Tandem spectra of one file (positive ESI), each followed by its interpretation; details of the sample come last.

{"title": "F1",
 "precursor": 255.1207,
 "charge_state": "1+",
 "msms": [[95.049,11,"C6H7O+"],[97.065,7,"C6H9O+"],[99.044,17,"C5H7O2+"],[109.065,14,"C7H9O+"],[123.081,8],[125.060,7,"C7H9O2+"],[135.080,7],[153.091,7],[183.099,38,"C8H16NaO3+"],[219.102,7],[223.094,9,"C10H16NaO4+"],[237.115,10],[239.127,7],[255.120,100,"C11H20NaO5+ (precursor)"]]}
Interpretation: Best ion formula, uncertain: C11H20NaO5+. This spectrum alone may not be enough to confirm it. (p = 0.52). Observed at 1.5 min.

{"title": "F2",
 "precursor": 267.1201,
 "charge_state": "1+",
 "msms": [[95.049,2,"C6H7O+"],[99.044,3,"C5H7O2+"],[109.065,3,"C7H9O+"],[113.964,3],[121.065,2,"C8H9O+"],[123.081,2],[125.060,2,"C7H9O2+"],[139.039,2,"C7H7O3+"],[209.078,6,"C9H14NaO4+"],[209.120,2],[249.111,3,"C12H18NaO4+"],[249.148,2],[251.127,2],[267.120,100,"C12H20NaO5+ (precursor)"]]}
Interpretation: Best ion formula, uncertain: C12H20NaO5+. (p = 0.56). Observed at 1.5 min.

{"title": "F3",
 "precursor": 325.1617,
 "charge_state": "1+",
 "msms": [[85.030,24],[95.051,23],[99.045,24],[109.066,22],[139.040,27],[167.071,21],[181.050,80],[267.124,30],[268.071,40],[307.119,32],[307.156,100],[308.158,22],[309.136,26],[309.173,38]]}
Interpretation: Not annotated. Observed at 1.6 min.

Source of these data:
Source given for the study: drinking fountain
Instrument: Q Exactive
Preparation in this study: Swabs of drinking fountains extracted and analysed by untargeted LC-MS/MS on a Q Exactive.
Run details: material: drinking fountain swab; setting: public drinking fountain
Data set: Wide MS Course Human Habitat Group 5
Repository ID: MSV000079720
